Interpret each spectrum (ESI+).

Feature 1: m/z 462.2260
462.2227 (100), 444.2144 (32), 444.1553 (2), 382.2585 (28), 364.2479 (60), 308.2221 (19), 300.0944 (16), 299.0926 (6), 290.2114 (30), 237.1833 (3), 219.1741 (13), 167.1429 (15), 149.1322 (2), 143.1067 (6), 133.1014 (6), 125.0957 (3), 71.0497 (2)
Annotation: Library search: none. No formula scored well. Precursor loses H2O to 444.2144, HPO3 to 382.2585, H3PO4 to 364.2479. Small ions: 133.1014 C10H13+. It comes off at 5.2 min.

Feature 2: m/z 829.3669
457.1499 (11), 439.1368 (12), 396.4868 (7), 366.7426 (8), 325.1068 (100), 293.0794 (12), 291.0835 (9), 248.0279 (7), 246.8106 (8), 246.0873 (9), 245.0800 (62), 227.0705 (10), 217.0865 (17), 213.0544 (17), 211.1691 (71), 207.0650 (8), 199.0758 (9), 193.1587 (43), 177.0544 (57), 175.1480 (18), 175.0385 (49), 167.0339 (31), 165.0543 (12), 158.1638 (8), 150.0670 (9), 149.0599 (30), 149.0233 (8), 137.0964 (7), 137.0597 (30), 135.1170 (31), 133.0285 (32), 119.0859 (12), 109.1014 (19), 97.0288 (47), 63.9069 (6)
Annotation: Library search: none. No formula scored well. Small ions: 137.0964 C9H13O+, 135.1170 C10H15+, 119.0859 C9H11+, 109.1014 C8H13+, 97.0288 C5H5O2+. It comes off at 5.4 min.

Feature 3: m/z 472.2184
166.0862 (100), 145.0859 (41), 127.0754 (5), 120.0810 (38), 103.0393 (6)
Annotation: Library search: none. Tentative formulas, best first: C22H34NO10+, score 0.43; C23H38NO5S2+, score 0.12. Small ions: 120.0810 C8H10N+, 103.0393 C4H7O3+. Commonly read as 120.0810 (phenylalanine immonium), though other structures fit. It comes off at 2.0 min.

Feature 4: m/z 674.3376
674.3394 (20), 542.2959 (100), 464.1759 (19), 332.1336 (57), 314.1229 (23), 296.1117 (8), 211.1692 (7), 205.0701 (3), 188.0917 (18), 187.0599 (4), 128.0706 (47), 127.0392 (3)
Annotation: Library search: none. Tentative formulas, best first: C32H52NO14+, score 0.30. Precursor loses C5H8O4 to 542.2959. It comes off at 4.6 min.

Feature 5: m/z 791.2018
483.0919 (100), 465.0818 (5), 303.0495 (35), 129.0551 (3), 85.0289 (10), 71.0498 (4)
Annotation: Ion C36H39O20+, likely [M+H]+ of C36H38O20; structure open. Estimated probability 0.75. It comes off at 3.7 min.
Assigned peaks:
- m/z 71.0498 C4H7O+
- m/z 85.0289 C4H5O2+
- m/z 303.0495 C15H11O7+
- m/z 465.0818 C24H17O10+
- m/z 483.0919 C24H19O11+

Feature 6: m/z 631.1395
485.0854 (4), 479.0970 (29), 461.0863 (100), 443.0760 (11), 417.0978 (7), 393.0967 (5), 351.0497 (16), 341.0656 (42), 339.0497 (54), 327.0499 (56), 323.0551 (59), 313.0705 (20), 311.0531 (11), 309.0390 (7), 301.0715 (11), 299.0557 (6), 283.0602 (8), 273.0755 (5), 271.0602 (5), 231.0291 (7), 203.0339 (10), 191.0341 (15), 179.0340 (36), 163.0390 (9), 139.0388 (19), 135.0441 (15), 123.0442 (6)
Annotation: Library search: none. Tentative formulas, best first: C28H27N2O15+, score 0.27. It comes off at 4.3 min.

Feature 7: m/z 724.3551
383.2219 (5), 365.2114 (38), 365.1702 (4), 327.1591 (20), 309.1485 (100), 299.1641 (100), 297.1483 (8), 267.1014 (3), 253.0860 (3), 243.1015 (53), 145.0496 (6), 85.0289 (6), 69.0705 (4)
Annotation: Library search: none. Tentative formulas, best first: C36H54NO14+, score 0.15. Small ions: 85.0289 C4H5O2+. It comes off at 5.4 min.

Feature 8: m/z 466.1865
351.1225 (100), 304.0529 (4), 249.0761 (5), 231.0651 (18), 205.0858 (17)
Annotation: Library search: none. Tentative formulas, best first: C26H28NO7+, score 0.76. The first would be C26H27NO7 as [M+H]+. If C26H28NO7+: assigned ions: 351.1225 C21H19O5+, 249.0761 C13H13O5+, 231.0651 C13H11O4+, 205.0858 C12H13O3+. It comes off at 5.8 min.

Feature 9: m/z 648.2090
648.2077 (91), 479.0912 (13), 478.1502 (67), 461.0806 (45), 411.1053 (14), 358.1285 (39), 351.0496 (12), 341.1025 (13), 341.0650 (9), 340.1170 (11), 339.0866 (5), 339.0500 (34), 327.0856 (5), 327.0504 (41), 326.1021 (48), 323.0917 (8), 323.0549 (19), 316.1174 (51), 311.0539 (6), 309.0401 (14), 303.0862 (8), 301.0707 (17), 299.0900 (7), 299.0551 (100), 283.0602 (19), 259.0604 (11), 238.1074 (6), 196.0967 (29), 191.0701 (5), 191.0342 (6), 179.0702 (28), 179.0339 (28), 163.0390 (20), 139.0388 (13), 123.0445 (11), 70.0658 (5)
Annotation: Ion C34H34NO12+, likely [M+H]+ of C34H33NO12; structure open. This scan alone may not settle the call. Estimated probability 0.86. It comes off at 3.6 min.
Assigned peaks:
- m/z 70.0658 C4H8N+
- m/z 123.0445 C7H7O2+
- m/z 139.0388 C7H7O3+
- m/z 163.0390 C9H7O3+
- m/z 179.0339 C9H7O4+
- m/z 179.0702 C10H11O3+
- m/z 191.0342 C10H7O4+
- m/z 191.0701 C11H11O3+
- m/z 196.0967 C10H14NO3+
- m/z 238.1074 C12H16NO4+
- m/z 259.0604 C14H11O5+
- m/z 283.0602 C16H11O5+
- m/z 299.0551 C16H11O6+
- m/z 299.0900 C17H15O5+
- m/z 301.0707 C16H13O6+
- m/z 303.0862 C16H15O6+
- m/z 309.0401 C17H9O6+
- m/z 311.0539 C17H11O6+
- m/z 316.1174 C17H18NO5+
- m/z 323.0549 C18H11O6+
- m/z 323.0917 C19H15O5+
- m/z 326.1021 C18H16NO5+
- m/z 327.0504 C17H11O7+
- m/z 327.0856 C18H15O6+
- m/z 339.0500 C18H11O7+
- m/z 339.0866 C19H15O6+
- m/z 340.1170 C19H18NO5+
- m/z 341.0650 C18H13O7+
- m/z 341.1025 C19H17O6+
- m/z 351.0496 C19H11O7+
- m/z 358.1285 C19H20NO6+
- m/z 411.1053 C22H19O8+
- m/z 478.1502 C26H24NO8+
- m/z 648.2077 precursor

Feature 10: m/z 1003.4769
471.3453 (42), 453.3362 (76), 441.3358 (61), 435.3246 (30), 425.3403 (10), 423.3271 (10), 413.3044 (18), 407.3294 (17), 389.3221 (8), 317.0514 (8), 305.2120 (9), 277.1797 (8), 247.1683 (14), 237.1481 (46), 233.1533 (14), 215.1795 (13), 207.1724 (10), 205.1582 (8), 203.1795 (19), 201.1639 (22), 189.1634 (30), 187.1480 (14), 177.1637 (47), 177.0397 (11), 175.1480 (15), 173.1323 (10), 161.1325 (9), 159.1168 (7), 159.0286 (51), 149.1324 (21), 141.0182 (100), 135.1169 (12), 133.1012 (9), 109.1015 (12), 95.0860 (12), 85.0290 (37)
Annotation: Ion C48H75O22+, likely [M+H]+ of C48H74O22; structure open. Estimated probability 0.70. It comes off at 5.5 min.
Assigned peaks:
- m/z 85.0290 C4H5O2+
- m/z 95.0860 C7H11+
- m/z 109.1015 C8H13+
- m/z 133.1012 C10H13+
- m/z 135.1169 C10H15+
- m/z 141.0182 C6H5O4+
- m/z 149.1324 C11H17+
- m/z 159.0286 C6H7O5+
- m/z 159.1168 C12H15+
- m/z 161.1325 C12H17+
- m/z 173.1323 C13H17+
- m/z 175.1480 C13H19+
- m/z 177.0397 C6H9O6+
- m/z 177.1637 C13H21+
- m/z 187.1480 C14H19+
- m/z 189.1634 C14H21+
- m/z 201.1639 C15H21+
- m/z 203.1795 C15H23+
- m/z 205.1582 C14H21O+
- m/z 215.1795 C16H23+
- m/z 233.1533 C15H21O2+
- m/z 237.1481 C14H21O3+
- m/z 247.1683 C16H23O2+
- m/z 277.1797 C17H25O3+
- m/z 305.2120 C19H29O3+
- m/z 317.0514 C12H13O10+
- m/z 389.3221 C29H41+
- m/z 407.3294 C29H43O+
- m/z 413.3044 C27H41O3+
- m/z 423.3271 C29H43O2+
- m/z 425.3403 C29H45O2+
- m/z 435.3246 C30H43O2+
- m/z 441.3358 C29H45O3+
- m/z 453.3362 C30H45O3+
- m/z 471.3453 C30H47O4+

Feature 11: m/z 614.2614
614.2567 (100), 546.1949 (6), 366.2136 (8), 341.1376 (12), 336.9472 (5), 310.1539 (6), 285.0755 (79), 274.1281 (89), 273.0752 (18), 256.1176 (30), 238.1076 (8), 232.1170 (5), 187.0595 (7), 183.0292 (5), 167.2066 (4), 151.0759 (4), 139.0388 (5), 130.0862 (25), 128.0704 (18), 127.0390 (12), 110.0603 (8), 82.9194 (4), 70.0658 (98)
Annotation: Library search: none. Tentative formulas, best first: C32H40NO11+, score 0.14. Small ions: 70.0658 C4H8N+. Commonly read as 70.0658 (proline immonium), though other structures fit. It comes off at 5.5 min.

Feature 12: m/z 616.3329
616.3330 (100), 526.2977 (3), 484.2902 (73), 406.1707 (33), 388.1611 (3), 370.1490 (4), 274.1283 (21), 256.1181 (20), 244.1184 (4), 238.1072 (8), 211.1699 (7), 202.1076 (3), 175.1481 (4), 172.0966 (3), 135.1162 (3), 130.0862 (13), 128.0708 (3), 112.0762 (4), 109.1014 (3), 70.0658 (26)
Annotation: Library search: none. Tentative formulas, best first: C30H50NO12+, score 0.19. Precursor loses C5H8O4 to 484.2902. Small ions: 112.0762 C6H10NO+, 70.0658 C4H8N+. Commonly read as 70.0658 (proline immonium), though other structures fit. It comes off at 4.5 min.

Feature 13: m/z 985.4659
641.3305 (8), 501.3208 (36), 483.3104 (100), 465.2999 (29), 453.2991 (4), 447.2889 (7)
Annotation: Ion formula probably C48H73O21+. Estimated probability 0.82. It comes off at 5.4 min.
Assigned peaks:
- m/z 447.2889 C30H39O3+
- m/z 465.2999 C30H41O4+
- m/z 483.3104 C30H43O5+
- m/z 501.3208 C30H45O6+
- m/z 641.3305 C36H49O10+

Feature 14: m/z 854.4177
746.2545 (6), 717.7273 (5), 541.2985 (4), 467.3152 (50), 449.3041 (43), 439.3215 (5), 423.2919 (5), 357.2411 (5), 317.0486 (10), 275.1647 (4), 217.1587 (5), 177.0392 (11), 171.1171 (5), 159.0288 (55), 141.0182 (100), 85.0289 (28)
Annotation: Ion formula probably C42H64NO17+. Estimated probability 0.80. It comes off at 6.0 min.
Possible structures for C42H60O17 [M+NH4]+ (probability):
- CC1(C)C(OC2OC(C(=O)O)C(O)C(O)C2OC2OC(C(=O)O)C(O)C(O)C2O)CCC2(C)C1CCC1(C)C2C(=O)C=C2C3CC4(CO)CC(OC4=O)C3(C)CCC21C (11%)
- CC12CC(OC1=O)C1(C)CCC3(C)C(=CC(=O)C4C5(C)CCC(OC6OC(C(=O)O)C(O)C(O)C6OC6OC(C(=O)O)C(O)C(O)C6O)C(C)(CO)C5CCC43C)C1C2 (8%)
- other (81%)
Assigned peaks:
- m/z 85.0289 C4H5O2+
- m/z 141.0182 C6H5O4+
- m/z 159.0288 C6H7O5+
- m/z 171.1171 C13H15+
- m/z 177.0392 C6H9O6+
- m/z 217.1587 C15H21O+
- m/z 317.0486 C12H13O10+
- m/z 357.2411 C23H33O3+
- m/z 439.3215 C29H43O3+
- m/z 449.3041 C30H41O3+
- m/z 467.3152 C30H43O4+

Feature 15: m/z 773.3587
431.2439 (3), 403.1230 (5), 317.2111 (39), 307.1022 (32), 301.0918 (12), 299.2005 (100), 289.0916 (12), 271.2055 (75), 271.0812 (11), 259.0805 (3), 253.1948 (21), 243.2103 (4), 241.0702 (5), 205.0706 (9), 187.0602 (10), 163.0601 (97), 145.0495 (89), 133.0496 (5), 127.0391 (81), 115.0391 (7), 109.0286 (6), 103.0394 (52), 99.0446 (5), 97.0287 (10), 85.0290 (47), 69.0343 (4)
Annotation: Ion C37H57O17+, likely [M+H]+ of C37H56O17; structure open. Estimated probability 0.85. It comes off at 5.6 min.
Assigned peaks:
- m/z 69.0343 C4H5O+
- m/z 85.0290 C4H5O2+
- m/z 97.0287 C5H5O2+
- m/z 99.0446 C5H7O2+
- m/z 103.0394 C4H7O3+
- m/z 109.0286 C6H5O2+
- m/z 115.0391 C5H7O3+
- m/z 127.0391 C6H7O3+
- m/z 133.0496 C5H9O4+
- m/z 145.0495 C6H9O4+
- m/z 163.0601 C6H11O5+
- m/z 187.0602 C8H11O5+
- m/z 205.0706 C8H13O6+
- m/z 241.0702 C11H13O6+
- m/z 243.2103 C18H27+
- m/z 253.1948 C19H25+
- m/z 271.0812 C12H15O7+
- m/z 271.2055 C19H27O+
- m/z 289.0916 C12H17O8+
- m/z 299.2005 C20H27O2+
- m/z 301.0918 C13H17O8+
- m/z 307.1022 C12H19O9+
- m/z 317.2111 C20H29O3+
- m/z 403.1230 C17H23O11+

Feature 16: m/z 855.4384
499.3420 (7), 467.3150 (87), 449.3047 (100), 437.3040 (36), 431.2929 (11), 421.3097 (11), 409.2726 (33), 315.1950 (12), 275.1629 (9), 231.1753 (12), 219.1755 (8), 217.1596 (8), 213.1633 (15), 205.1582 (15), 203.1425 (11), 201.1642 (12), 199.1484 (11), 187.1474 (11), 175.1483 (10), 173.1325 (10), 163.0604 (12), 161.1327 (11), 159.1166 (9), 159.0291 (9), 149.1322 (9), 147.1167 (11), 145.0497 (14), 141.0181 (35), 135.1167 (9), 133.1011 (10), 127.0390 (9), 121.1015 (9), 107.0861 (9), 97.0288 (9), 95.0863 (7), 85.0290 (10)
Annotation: Ion formula probably C43H67O17+. Estimated probability 0.81. It comes off at 5.8 min.
Assigned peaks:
- m/z 85.0290 C4H5O2+
- m/z 95.0863 C7H11+
- m/z 97.0288 C5H5O2+
- m/z 107.0861 C8H11+
- m/z 121.1015 C9H13+
- m/z 127.0390 C6H7O3+
- m/z 133.1011 C10H13+
- m/z 135.1167 C10H15+
- m/z 141.0181 C6H5O4+
- m/z 145.0497 C6H9O4+
- m/z 147.1167 C11H15+
- m/z 149.1322 C11H17+
- m/z 159.0291 C6H7O5+
- m/z 159.1166 C12H15+
- m/z 161.1327 C12H17+
- m/z 163.0604 C6H11O5+
- m/z 173.1325 C13H17+
- m/z 175.1483 C13H19+
- m/z 187.1474 C14H19+
- m/z 199.1484 C15H19+
- m/z 201.1642 C15H21+
- m/z 203.1425 C14H19O+
- m/z 205.1582 C14H21O+
- m/z 213.1633 C16H21+
- m/z 217.1596 C15H21O+
- m/z 219.1755 C15H23O+
- m/z 231.1753 C16H23O+
- m/z 275.1629 C17H23O3+
- m/z 315.1950 C20H27O3+
- m/z 409.2726 C27H37O3+
- m/z 421.3097 C29H41O2+
- m/z 431.2929 C30H39O2+
- m/z 437.3040 C29H41O3+
- m/z 449.3047 C30H41O3+
- m/z 467.3150 C30H43O4+
- m/z 499.3420 C31H47O5+

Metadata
Sample origin: Glycyrrhiza lepidota
Mass spectrometer: Orbitrap Fusion
Study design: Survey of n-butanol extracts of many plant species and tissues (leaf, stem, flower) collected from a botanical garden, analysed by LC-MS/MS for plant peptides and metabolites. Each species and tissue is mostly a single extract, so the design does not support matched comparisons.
Setting: botanical garden, adult live plants
Project: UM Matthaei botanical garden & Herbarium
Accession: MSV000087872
